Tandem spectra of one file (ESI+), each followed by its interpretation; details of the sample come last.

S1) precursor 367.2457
99.0442 (61, C5H7O2+), 117.0548 (150, C5H9O3+), 118.0581 (64), 121.1014 (29, C9H13+), 139.1120 (73, C9H15O+), 140.1153 (69), 172.1415 (36), 183.1383 (120, C11H19O2+ (loss of C8H17NaO3)), 184.1417 (198), 367.2464 (999, C19H36NaO5+ precursor)
ID: Composition C19H36NaO5+; not identified further. Another ion of the same compound would help confirm this. (p = 0.96). It comes off at 9.6 min.

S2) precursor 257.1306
81.0702 (792, C6H9+ (loss of C9H13KO)), 83.0859 (582, C6H11+ (loss of C9H11KO)), 95.0857 (999, C7H11+ (loss of C8H11KO)), 97.1014 (637, C7H13+ (loss of C8H9KO)), 109.1015 (850, C8H13+ (loss of C7H9KO)), 111.1171 (496, C8H15+ (loss of C7H7KO)), 123.1169 (635, C9H15+ (loss of C6H7KO)), 137.1328 (526, C10H17+ (loss of C5H5KO)), 203.1435 (479, C14H19O+ (loss of CH3K)), 221.1534 (578)
ID: Ion formula probably C15H22KO+. Another ion of the same compound would help confirm this. (p = 0.67). It comes off at 9.9 min.

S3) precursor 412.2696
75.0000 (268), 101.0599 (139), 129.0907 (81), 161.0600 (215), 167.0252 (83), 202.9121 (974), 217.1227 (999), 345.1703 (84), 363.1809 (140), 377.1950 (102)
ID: Ion formula probably C22H38NO6+. Some main peaks are unassigned, so the spectrum may be mixed. It comes off at 9.1 min.

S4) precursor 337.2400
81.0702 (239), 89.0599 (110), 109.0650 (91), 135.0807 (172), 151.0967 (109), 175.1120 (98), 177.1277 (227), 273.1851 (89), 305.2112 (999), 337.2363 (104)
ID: Small ions: 151.0967 C6H15O4+, 135.0807 C9H11O+, 109.0650 C7H9O+, 89.0599 C4H9O2+, 81.0702 C6H9+. It comes off at 10.8 min.

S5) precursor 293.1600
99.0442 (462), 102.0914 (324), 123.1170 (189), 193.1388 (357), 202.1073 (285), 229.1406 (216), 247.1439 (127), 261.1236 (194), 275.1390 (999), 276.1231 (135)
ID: Small ions: 123.1170 C9H15+, 102.0914 C5H12NO+, 99.0442 C5H7O2+. It comes off at 3.4 min.

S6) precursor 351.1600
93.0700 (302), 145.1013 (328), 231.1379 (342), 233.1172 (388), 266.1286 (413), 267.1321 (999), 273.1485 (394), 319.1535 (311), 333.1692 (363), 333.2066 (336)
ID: Small ions: 145.1013 C11H13+, 93.0700 C7H9+. It comes off at 8.3 min.

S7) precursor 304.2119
99.0442 (104, C5H7O2+), 131.0705 (211, C6H11O3+ (loss of C9H19NO2)), 177.1275 (100, C12H17O+ (loss of C3H13NO4)), 191.1432 (92, C13H19O+ (loss of C2H11NO4)), 195.1382 (999, C12H19O2+ (loss of C3H11NO3)), 219.1385 (120, C14H19O2+ (loss of CH11NO3)), 237.1487 (449, C14H21O3+ (loss of CH9NO2)), 251.1644 (148, C15H23O3+ (loss of 2 H2O + NH3)), 255.1595 (175, C14H23O4+ (loss of CH7NO)), 269.1762 (89)
ID: Ion C15H30NO5+, likely [M+NH4]+ of C15H26O5; structure open. (p = 0.89). It comes off at 8.4 min.

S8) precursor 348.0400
111.0443 (291, C6H7O2+), 112.1123 (274, C7H14N+), 115.0391 (999, C5H7O3+), 187.0967 (380, C9H15O4+ (loss of C5HCl2NO)), 188.0030 (313, C8H8Cl2N+ (loss of C6H8O5)), 188.1001 (543), 202.1153 (254), 270.0086 (418, C12H10Cl2NO2+ (loss of C2H6O3)), 316.1553 (227), 316.2039 (270)
ID: Ion formula probably C14H16Cl2NO5+. (p = 0.59). It comes off at 7.5 min.

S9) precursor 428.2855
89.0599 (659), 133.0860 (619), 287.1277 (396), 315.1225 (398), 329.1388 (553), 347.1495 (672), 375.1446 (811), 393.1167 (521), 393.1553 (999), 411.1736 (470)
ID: Composition C19H42NO9+; not identified further. A better scan would help confirm this. Some main peaks are unassigned, so the spectrum may be mixed. It comes off at 4.7 min.

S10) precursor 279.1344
87.0443 (91, C4H7O2+ (loss of C10H12N2O2)), 99.0443 (48, C5H7O2+ (loss of C9H12N2O2)), 111.0444 (47, C6H7O2+ (loss of C8H12N2O2)), 116.0709 (112, C5H10NO2+ (loss of C9H9NO2)), 132.0658 (39, C5H10NO3+ (loss of C9H9NO)), 136.0760 (114, C8H10NO+ (loss of C6H9NO3)), 149.0237 (56, C8H5O3+ (loss of C6H14N2O)), 261.1238 (154, C14H17N2O3+ (loss of H2O)), 262.1074 (47, C14H16NO4+ (loss of NH3)), 279.1355 (999, C14H19N2O4+ precursor)
ID: Composition C14H19N2O4+; not identified further. Class: Carboxylic acids and derivatives. A better scan would help confirm this. (p = 0.98). It comes off at 2.2 min.

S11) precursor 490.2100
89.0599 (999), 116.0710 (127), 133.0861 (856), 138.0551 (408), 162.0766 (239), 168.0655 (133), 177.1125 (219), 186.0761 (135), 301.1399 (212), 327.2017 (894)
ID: Small ions: 168.0655 C8H10NO3+, 162.0766 C6H12NO4+, 138.0551 C7H8NO2+, 133.0861 C6H13O3+, 116.0710 C5H10NO2+, 89.0599 C4H9O2+. It comes off at 3.6 min.

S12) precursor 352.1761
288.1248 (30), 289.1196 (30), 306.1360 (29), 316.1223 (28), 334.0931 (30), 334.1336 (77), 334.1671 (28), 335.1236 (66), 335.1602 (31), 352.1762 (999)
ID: Not annotated. It comes off at 2.7 min.

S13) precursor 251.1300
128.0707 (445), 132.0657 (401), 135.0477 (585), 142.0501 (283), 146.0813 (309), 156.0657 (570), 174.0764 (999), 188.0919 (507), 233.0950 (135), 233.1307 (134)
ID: Unknown. It comes off at 1.5 min.

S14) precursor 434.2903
81.0700 (98, C6H9+), 99.0445 (91, C5H7O2+), 107.0857 (103, C8H11+), 119.0855 (104, C9H11+), 216.1749 (136, C15H22N+), 342.2434 (463, C22H32NO2+ (loss of C3H8O3)), 399.1828 (155), 402.2647 (999, C24H36NO4+ (loss of CH4O)), 417.1906 (150), 434.2902 (207, C25H40NO5+ precursor)
ID: Ion formula probably C25H40NO5+. (p = 0.87). It comes off at 7.4 min.
Candidates for C25H39NO5 [M+H]+, with the chance of each: 0.13 CCN1CC2(C)CCC(OC)C34C5CC6C(OC)CC(O)(C(CC23)C14)C5C6OC(C)=O; 0.04 Flavichalasine F, COC1CC(=O)C23C(=O)NC(CC(C)C)C2C(C)C(C)=CC3C=C(C)CCC(O)C1O; 0.83 other

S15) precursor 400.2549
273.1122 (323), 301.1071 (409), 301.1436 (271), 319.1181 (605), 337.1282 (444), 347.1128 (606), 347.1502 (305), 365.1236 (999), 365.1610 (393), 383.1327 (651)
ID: Ion C17H38NO9+, likely [M+NH4]+ of C17H34O9; structure open. Some main peaks are unassigned, so the spectrum may be mixed. It comes off at 3.7 min.

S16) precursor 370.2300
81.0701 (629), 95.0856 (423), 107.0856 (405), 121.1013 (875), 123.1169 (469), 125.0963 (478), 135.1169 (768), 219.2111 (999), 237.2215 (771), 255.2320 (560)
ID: Small ions: 135.1169 C10H15+, 125.0963 C8H13O+, 123.1169 C9H15+, 121.1013 C9H13+, 107.0856 C8H11+, 95.0856 C7H11+, 81.0701 C6H9+. It comes off at 7.8 min.

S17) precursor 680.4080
87.0443 (63, C4H7O2+), 89.0599 (382, C4H9O2+), 99.0442 (999, C5H7O2+), 117.0548 (200, C5H9O3+), 133.0861 (236, C6H13O3+), 161.0815 (82, C7H13O4+), 177.1127 (50, C8H17O4+), 258.9739 (38), 276.9844 (199), 531.3397 (51, C24H51O12+ (loss of C5H11NO4))
ID: Ion C29H62NO16+, likely [M+NH4]+ of C29H58O16; structure open. Class: Carboxylic acids and derivatives. (p = 0.89). It comes off at 5.0 min.
Candidates for C29H58O16 [M+NH4]+, with the chance of each: 0.23 O=C(O)CCOCCOCCOCCOCCOCCOCCOCCOCCOCCOCCOCCOCCOCCO; 0.04 O=C(CCOCCOCCOCCOCCOCCOCCOCCO)OCCOCCOCCOCCOCCOCCO (in silico); 0.04 COC(=O)COCCOCCOCCOCCOCCOCCOCCOCCOCCOCCOCCOCCOCCO; 0.03 O=C(CCOCCOCCOCCOCCOCCOCCOCCOCCOCCOCCOCCOCCO)OCCO (in silico); 0.66 other

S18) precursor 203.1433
83.0858 (235, C6H11+ (loss of C8H8O)), 93.0700 (325, C7H9+ (loss of C7H10O)), 111.0806 (192, C7H11O+ (loss of C7H8)), 119.0857 (180, C9H11+ (loss of C5H8O)), 125.0963 (581, C8H13O+ (loss of C6H6)), 143.0857 (153, C11H11+ (loss of C3H8O)), 157.0861 (622), 161.0963 (478, C11H13O+ (loss of C3H6)), 185.1327 (186, C14H17+ (loss of H2O)), 203.1438 (999, C14H19O+ precursor)
ID: Composition C14H19O+; not identified further. (p = 1.00). It comes off at 8.0 min.

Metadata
Source given for the study: environmental samples
Acquired on: Q Exactive
Sample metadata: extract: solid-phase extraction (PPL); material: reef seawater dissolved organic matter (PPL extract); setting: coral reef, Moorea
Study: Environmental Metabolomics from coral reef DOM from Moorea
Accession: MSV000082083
